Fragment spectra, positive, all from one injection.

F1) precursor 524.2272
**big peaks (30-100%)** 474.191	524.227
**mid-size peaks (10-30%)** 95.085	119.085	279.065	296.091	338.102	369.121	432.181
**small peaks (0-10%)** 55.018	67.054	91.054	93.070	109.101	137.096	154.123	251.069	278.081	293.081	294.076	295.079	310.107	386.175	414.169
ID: Likely formula C29H33NO8 ([M+H]+, ion C29H34NO8+). Retention time: 234 s.
Ranked candidates for C29H30O8 [M+NH4]+: enrasentan, CCCOc1ccc2c(c1)C(c1ccc(OC)cc1OCCO)C(C(=O)O)C2c1ccc2c(c1)OCO2 0.12 | none of these 0.88
Peak assignments: 55.018 C3H3O+ | 67.054 C5H7+ | 91.054 C7H7+ | 93.070 C7H9+ | 95.085 C7H11+ | 109.101 C8H13+ | 119.085 C9H11+ | 137.096 C9H13O+ | 154.123 C9H16NO+ | 251.069 C16H11O3+ | 278.081 C17H12NO3+ | 279.065 C17H11O4+ | 293.081 C18H13O4+ | 294.076 C17H12NO4+ | 296.091 C17H14NO4+ | 310.107 C18H16NO4+ | 338.102 C19H16NO5+ | 369.121 C20H19NO6+• | 386.175 C25H24NO3+ | 414.169 C26H24NO4+ | 432.181 C26H26NO5+ | 474.191 C28H28NO6+ | 524.227 C29H34NO8+ (precursor)

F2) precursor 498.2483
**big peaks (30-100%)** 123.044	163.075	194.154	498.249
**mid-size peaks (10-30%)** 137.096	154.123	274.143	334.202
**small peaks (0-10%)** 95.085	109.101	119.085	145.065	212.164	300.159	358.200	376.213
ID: Tentative composition C28H36NO7+. Another ion of the same compound would help confirm this. Retention time: 235 s.
Peak assignments: 95.085 C7H11+ | 109.101 C8H13+ | 119.085 C9H11+ | 123.044 C7H7O2+ | 137.096 C9H13O+ | 145.065 C10H9O+ | 154.123 C9H16NO+ | 163.075 C10H11O2+ | 194.154 C12H20NO+ | 212.164 C12H22NO2+ | 274.143 C16H20NO3+ | 300.159 C18H22NO3+ | 334.202 C19H28NO4+ | 376.213 C21H30NO5+ | 498.249 C28H36NO7+ (precursor)

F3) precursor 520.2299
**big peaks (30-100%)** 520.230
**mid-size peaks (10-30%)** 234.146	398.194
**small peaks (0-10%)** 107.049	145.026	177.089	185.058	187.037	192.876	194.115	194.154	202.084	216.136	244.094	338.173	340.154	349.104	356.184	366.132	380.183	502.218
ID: Tentative composition C28H35NNaO7+. Retention time: 237 s.
Peak assignments: 107.049 C7H7O+ | 145.026 C7H6NaO2+ | 177.089 C9H14NaO2+ | 185.058 C10H10NaO2+ | 187.037 C9H8NaO3+ | 194.115 C9H17NNaO2+ | 194.154 C12H20NO+ | 202.084 C10H13NNaO2+ | 216.136 C12H19NNaO+ | 234.146 C12H21NNaO2+ | 244.094 C12H15NNaO3+ | 338.173 C19H25NNaO3+ | 340.154 C20H22NO4+ | 349.104 C19H18NaO5+ | 356.184 C19H27NNaO4+ | 380.183 C21H27NNaO4+ | 398.194 C21H29NNaO5+ | 520.230 C28H35NNaO7+ (precursor)

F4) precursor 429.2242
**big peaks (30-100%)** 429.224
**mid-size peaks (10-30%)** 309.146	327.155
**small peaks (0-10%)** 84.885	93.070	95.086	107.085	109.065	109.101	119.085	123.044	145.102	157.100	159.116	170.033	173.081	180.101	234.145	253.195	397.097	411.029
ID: Tentative composition C23H34NaO6+. Retention time: 238 s.
Peak assignments: 93.070 C7H9+ | 95.086 C7H11+ | 107.085 C8H11+ | 109.065 C7H9O+ | 109.101 C8H13+ | 119.085 C9H11+ | 123.044 C7H7O2+ | 145.102 C11H13+ | 157.100 C12H13+ | 159.116 C12H15+ | 173.081 C8H13O4+ | 253.195 C19H25+ | 309.146 C18H22NaO3+ | 429.224 C23H34NaO6+ (precursor)

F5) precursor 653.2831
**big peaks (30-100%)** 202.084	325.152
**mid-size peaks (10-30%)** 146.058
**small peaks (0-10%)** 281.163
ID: Ranked ion formulas (unconfirmed): C36H42N2NaO8+ (100% of fragment height). Retention time: 239 s.

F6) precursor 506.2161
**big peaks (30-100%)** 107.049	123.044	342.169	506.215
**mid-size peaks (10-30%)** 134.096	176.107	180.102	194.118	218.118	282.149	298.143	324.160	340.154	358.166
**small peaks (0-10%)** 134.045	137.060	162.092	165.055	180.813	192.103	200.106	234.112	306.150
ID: Ranked ion formulas (unconfirmed): C29H32NO7+ (97% of fragment height); C21H36N3O9S+ (97% of fragment height). Top candidate: [M+H]+ of C29H31NO7. Under C29H32NO7+: assigned ions: 358.166 C20H24NO5+, 342.169 C20H24NO4+, 340.154 C20H22NO4+, 324.160 C20H22NO3+, 306.150 C20H20NO2+, 298.143 C18H20NO3+, 282.149 C18H20NO2+, 234.112 C13H16NO3+, 218.118 C13H16NO2+, 200.106 C13H14NO+, 194.118 C11H16NO2+, 180.102 C10H14NO2+, 176.107 C11H14NO+, 165.055 C9H9O3+, 162.092 C10H12NO+, 137.060 C8H9O2+, 134.096 C9H12N+, 134.045 C4H8NO4+, 123.044 C7H7O2+, 107.049 C7H7O+. Retention time: 239 s.

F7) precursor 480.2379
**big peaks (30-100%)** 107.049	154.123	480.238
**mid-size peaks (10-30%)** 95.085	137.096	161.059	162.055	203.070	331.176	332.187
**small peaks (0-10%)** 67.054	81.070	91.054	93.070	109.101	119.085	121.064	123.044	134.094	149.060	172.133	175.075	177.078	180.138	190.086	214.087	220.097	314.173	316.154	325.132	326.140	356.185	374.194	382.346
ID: Tentative composition C28H34NO6+. Retention time: 240 s.
Ranked candidates for C28H33NO6 [M+H]+: CC1=CCC(=O)OC23C(=O)NC(Cc4ccc(O)cc4)C2C(C)C2(C)OC2C3C=CCC(C)C1=O 0.15 | Cytochalasin Z26, CC1=CC2C=CCC(C)C(=O)C(C)C=COC(=O)OC23C(=O)NC(Cc2ccc(O)cc2)C3C1C 0.10 | CC1C=CC(=O)OC23C(=O)NC(Cc4ccc(O)cc4)C2C(C)C2(C)OC2C3C=CCC(C)C1=O 0.07 | none of these 0.68
Peak assignments: 67.054 C5H7+ | 81.070 C6H9+ | 91.054 C7H7+ | 93.070 C7H9+ | 95.085 C7H11+ | 107.049 C7H7O+ | 109.101 C8H13+ | 119.085 C9H11+ | 121.064 C8H9O+ | 123.044 C7H7O2+ | 137.096 C9H13O+ | 149.060 C9H9O2+ | 154.123 C9H16NO+ | 161.059 C10H9O2+ | 162.055 C9H8NO2+ | 172.133 C9H18NO2+ | 175.075 C11H11O2+ | 177.078 C10H11NO2+• | 180.138 C11H18NO+ | 190.086 C11H12NO2+ | 203.070 C12H11O3+ | 214.087 C13H12NO2+ | 220.097 C12H14NO3+ | 314.173 C16H26O6+• | 316.154 C18H22NO4+ | 326.140 C19H20NO4+ | 332.187 C19H26NO4+ | 356.185 C21H26NO4+ | 480.238 C28H34NO6+ (precursor)

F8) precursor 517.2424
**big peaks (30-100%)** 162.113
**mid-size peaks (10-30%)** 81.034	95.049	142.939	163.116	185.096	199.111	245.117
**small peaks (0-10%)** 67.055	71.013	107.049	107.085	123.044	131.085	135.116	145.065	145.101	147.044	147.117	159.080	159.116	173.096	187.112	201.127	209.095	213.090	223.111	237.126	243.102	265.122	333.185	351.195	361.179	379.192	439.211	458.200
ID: Tentative composition C28H37O9+. This scan alone may not settle the call. Some main peaks are unassigned, so the spectrum may be mixed. Retention time: 240 s.

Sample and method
Species: Homo sapiens
Mass spectrometer: Q Exactive
Sample: clinical group: rheumatoid arthritis; material: feces; time: day 0 of diet; treatment: Rox diet
Data set: Pilot Data - Human Rheumatoid arthritis
